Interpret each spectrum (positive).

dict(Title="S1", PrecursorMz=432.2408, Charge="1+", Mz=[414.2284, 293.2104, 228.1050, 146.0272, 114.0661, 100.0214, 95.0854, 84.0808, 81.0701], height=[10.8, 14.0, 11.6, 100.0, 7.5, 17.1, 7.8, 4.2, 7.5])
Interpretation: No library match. Formula: undetermined. Low-mass fragments fit 114.0661 C4H8N3O+, 95.0854 C7H11+, 81.0701 C6H9+. RT = 262 s

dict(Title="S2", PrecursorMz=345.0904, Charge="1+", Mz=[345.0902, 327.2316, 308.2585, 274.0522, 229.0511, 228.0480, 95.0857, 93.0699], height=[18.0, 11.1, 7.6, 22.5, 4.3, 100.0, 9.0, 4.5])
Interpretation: Ion C17H17N2O4S+, likely [M+H]+ of C17H16N2O4S; structure open. (p = 0.76). RT = 263 s.
Annotated peaks: 345.0902 = C17H17N2O4S+ precursor; 274.0522 = C14H12NO3S+; 228.0480 = C13H10NOS+; 95.0857 = C7H11+; 93.0699 = C7H9+

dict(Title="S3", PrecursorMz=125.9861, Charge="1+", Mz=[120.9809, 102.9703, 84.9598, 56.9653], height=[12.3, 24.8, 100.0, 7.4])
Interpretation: Likely calcium adduct ion: CaC3H4NO2+. (p = 0.65). RT = 276 s

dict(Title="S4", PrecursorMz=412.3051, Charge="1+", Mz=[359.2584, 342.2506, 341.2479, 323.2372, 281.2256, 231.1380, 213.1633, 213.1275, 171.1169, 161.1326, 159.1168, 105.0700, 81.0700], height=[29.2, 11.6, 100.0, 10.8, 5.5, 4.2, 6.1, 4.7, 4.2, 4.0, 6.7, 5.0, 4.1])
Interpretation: Tentatively Norcholic acid, CC(CC(=O)O)C1CCC2C3C(O)CC4CC(O)CCC4(C)C3CC(O)C12C (C23H38O5, [M+NH4]+). Class: Steroids and steroid derivatives. (p = 0.53). RT = 274 s.
Ranked candidates for C23H38O5 [M+NH4]+: Norcholic acid, CC(CC(=O)O)C1CCC2C3C(O)CC4CC(O)CCC4(C)C3CC(O)C12C 0.53; CC(CCC(=O)O)C1CCC2C1C(O)CC1C2C(O)CC2CC(O)CCC21C 0.08; CC(CCC(=O)O)C1CCC2C3C(O)CC4CC(O)CCC4C3CC(O)C12C 0.05; Noravicholic acid, CC(CC(=O)O)C1C(O)CC2C3C(O)CC4CC(O)CCC4(C)C3CCC21C 0.04; CC(CCC(=O)O)C1C(O)CC2C1CCC1C2C(O)CC2CC(O)CCC21C 0.04; something else 0.26
Annotated peaks: 359.2584 = C23H35O3+; 341.2479 = C23H33O2+; 323.2372 = C23H31O+; 281.2256 = C21H29+; 213.1633 = C16H21+; 213.1275 = C15H17O+; 171.1169 = C13H15+; 161.1326 = C12H17+; 159.1168 = C12H15+; 105.0700 = C8H9+; 81.0700 = C6H9+

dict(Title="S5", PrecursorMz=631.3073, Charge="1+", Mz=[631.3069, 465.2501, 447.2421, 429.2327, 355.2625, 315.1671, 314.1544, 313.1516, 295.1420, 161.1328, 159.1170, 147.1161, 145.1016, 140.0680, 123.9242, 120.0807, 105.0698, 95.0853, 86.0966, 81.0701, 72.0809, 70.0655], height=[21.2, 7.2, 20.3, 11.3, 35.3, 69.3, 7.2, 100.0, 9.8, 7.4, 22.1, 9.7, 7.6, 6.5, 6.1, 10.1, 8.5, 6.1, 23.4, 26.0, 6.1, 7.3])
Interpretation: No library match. Candidate ion formulas, none certain: C29H47N2O13+ 0.11. Low-mass fragments fit 161.1328 C12H17+, 159.1170 C12H15+, 147.1161 C11H15+, 145.1016 C11H13+, 120.0807 C8H10N+, 105.0698 C8H9+, 95.0853 C7H11+, 86.0966 C5H12N+, 81.0701 C6H9+, 72.0809 C4H10N+, 70.0655 C4H8N+. RT = 268 s

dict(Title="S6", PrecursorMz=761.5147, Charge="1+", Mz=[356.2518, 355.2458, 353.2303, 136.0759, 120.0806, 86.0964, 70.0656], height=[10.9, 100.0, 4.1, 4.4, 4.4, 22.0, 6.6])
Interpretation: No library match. Formula: undetermined. Low-mass fragments fit 86.0964 C5H12N+, 70.0656 C4H8N+. RT = 278 s

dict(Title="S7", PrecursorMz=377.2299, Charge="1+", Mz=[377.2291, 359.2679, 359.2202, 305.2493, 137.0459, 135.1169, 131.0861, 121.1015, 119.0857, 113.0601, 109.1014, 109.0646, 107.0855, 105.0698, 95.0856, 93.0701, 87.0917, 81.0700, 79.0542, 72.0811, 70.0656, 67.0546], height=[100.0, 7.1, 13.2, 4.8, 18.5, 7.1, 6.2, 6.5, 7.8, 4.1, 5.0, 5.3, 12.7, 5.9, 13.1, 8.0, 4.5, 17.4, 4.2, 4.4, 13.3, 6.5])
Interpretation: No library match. Candidate ion formulas, none certain: C18H29N6O3+ 0.71. The first would be C18H28N6O3 as [M+H]+. Under C18H29N6O3+: fragment formulas: 359.2202 C18H27N6O2+, 137.0459 C5H5N4O+, 135.1169 C10H15+, 131.0861 C10H11+, 121.1015 C9H13+, 119.0857 C9H11+, 113.0601 C6H9O2+, 109.1014 C8H13+, 109.0646 C7H9O+, 107.0855 C8H11+, 105.0698 C8H9+, 95.0856 C7H11+, 93.0701 C7H9+, 87.0917 C4H11N2+, 81.0700 C6H9+, 79.0542 C6H7+, 72.0811 C4H10N+, 70.0656 C4H8N+, 67.0546 C5H7+. Mass differences fit H2O to 359.2202. RT = 267 s

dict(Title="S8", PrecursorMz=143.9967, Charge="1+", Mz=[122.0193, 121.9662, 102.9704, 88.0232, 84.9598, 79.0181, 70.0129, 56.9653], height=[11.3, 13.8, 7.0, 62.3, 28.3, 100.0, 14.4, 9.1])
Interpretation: Reads as inorganic or metal-containing ion. A better scan would help confirm this. (p = 0.78). RT = 275 s

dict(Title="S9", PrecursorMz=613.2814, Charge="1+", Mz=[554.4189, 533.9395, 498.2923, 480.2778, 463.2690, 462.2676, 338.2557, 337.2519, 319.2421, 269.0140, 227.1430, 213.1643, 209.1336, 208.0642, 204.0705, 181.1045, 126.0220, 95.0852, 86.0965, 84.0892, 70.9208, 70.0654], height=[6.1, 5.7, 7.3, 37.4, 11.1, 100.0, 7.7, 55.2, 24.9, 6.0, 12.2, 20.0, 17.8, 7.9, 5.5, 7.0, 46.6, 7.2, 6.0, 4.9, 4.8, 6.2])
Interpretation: [M+NH4]+ of C26H45NO10S2; a weak lead is 3-Sulfocholyltaurine, CC(CCC(=O)NCCS(=O)(=O)O)C1CCC2C3C(O)CC4CC(OS(=O)(=O)O)CCC4(C)C3CC(O)C12C or something close to it. Class: Steroids and steroid derivatives. (p = 0.52). RT = 273 s.
Ranked candidates for C26H45NO10S2 [M+NH4]+: 3-Sulfocholyltaurine, CC(CCC(=O)NCCS(=O)(=O)O)C1CCC2C3C(O)CC4CC(OS(=O)(=O)O)CCC4(C)C3CC(O)C12C 0.28; CC(CCC(=O)NCCS(=O)(=O)O)C1CCC2C3C(OS(=O)(=O)O)CC4CC(O)CCC4(C)C3CC(O)C12C 0.14; CC(CCC(=O)NCCS(=O)(=O)O)C1CCC2C3C(O)CC4CC(O)CCC4(C)C3CC(OS(=O)(=O)O)C12C (in silico) 0.03; something else 0.55
Annotated peaks: 498.2923 = C23H48NO6S2+; 462.2676 = C22H40NO9+; 269.0140 = C8H13O6S2+; 227.1430 = C16H19O+; 213.1643 = C16H21+; 209.1336 = C16H17+; 208.0642 = C7H14NO4S+; 181.1045 = C11H17S+; 126.0220 = C2H8NO3S+; 95.0852 = C7H11+; 86.0965 = C5H12N+; 70.0654 = C4H8N+

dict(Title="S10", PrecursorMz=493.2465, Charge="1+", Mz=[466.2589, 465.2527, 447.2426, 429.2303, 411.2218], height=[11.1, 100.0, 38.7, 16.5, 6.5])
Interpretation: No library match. Formula: undetermined. Mass differences fit CO to 465.2527, CH2O2 to 447.2426, CH2O2 + H2O to 429.2303. RT = 273 s

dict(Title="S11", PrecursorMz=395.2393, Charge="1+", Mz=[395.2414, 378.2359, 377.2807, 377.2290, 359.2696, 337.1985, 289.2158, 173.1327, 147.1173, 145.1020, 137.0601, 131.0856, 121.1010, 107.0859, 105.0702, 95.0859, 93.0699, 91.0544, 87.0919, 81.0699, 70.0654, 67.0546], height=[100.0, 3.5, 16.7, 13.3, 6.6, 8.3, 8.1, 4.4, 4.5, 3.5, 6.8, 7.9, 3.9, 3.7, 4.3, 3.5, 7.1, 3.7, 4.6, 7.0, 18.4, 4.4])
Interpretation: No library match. Formula: undetermined. Mass differences fit H2O to 377.2290. Low-mass fragments fit 173.1327 C13H17+, 147.1173 C11H15+, 145.1020 C11H13+, 131.0856 C10H11+, 121.1010 C9H13+, 107.0859 C8H11+, 105.0702 C8H9+, 95.0859 C7H11+, 93.0699 C7H9+, 91.0544 C7H7+, 87.0919 C4H11N2+, 81.0699 C6H9+, 70.0654 C4H8N+, 67.0546 C5H7+. RT = 273 s

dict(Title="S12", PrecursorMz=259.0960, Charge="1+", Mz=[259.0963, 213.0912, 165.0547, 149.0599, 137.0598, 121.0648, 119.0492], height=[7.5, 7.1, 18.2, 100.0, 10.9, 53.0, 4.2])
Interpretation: Tentatively O-Desmethylangolensin, CC(C(=O)c1ccc(O)cc1O)c1ccc(O)cc1 (C15H14O4, [M+H]+). Class: Stilbenes. (p = 0.54). RT = 263 s.
Ranked candidates for C15H14O4 [M+H]+: O-Desmethylangolensin, CC(C(=O)c1ccc(O)cc1O)c1ccc(O)cc1 0.54; something else 0.46
Annotated peaks: 259.0963 = C15H15O4+ precursor; 213.0912 = C14H13O2+; 165.0547 = C9H9O3+; 149.0599 = C9H9O2+; 137.0598 = C8H9O2+; 121.0648 = C8H9O+; 119.0492 = C8H7O+

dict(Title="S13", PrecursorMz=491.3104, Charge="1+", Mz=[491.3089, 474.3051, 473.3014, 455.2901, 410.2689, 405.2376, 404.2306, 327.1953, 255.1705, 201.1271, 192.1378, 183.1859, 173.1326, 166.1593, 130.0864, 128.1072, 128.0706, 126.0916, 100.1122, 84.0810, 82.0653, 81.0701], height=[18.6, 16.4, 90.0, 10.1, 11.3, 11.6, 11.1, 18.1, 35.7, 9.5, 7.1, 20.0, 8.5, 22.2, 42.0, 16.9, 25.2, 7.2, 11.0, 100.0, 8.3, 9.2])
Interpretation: Tentative composition C27H43N2O6+. (p = 0.77). RT = 277 s.
Annotated peaks: 491.3089 = C27H43N2O6+ precursor; 473.3014 = C27H41N2O5+; 455.2901 = C27H39N2O4+; 410.2689 = C26H36NO3+; 405.2376 = C22H33N2O5+; 404.2306 = C22H32N2O5+•; 327.1953 = C21H27O3+; 255.1705 = C13H23N2O3+; 201.1271 = C14H17O+; 192.1378 = C12H18NO+; 183.1859 = C11H23N2+; 173.1326 = C13H17+; 166.1593 = C11H20N+; 130.0864 = C6H12NO2+; 128.1072 = C7H14NO+; 128.0706 = C6H10NO2+; 126.0916 = C7H12NO+; 100.1122 = C6H14N+; 84.0810 = C5H10N+; 82.0653 = C5H8N+; 81.0701 = C6H9+

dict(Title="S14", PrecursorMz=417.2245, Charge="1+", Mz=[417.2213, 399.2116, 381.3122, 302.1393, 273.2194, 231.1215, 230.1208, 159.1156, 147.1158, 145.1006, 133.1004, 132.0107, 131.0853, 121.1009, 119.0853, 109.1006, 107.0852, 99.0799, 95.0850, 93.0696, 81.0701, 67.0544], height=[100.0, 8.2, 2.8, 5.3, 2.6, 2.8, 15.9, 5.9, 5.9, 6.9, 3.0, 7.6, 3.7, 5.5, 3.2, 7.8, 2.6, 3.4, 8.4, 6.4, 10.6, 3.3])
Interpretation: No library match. Formula: undetermined. Low-mass fragments fit 145.1006 C11H13+, 133.1004 C10H13+, 131.0853 C10H11+, 121.1009 C9H13+, 119.0853 C9H11+, 109.1006 C8H13+, 107.0852 C8H11+, 95.0850 C7H11+, 93.0696 C7H9+, 81.0701 C6H9+, 67.0544 C5H7+. RT = 272 s

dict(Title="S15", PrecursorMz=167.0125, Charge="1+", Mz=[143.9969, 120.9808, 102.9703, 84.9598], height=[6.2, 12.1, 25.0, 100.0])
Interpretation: Reads as inorganic or metal-containing ion. (p = 0.80). RT = 268 s
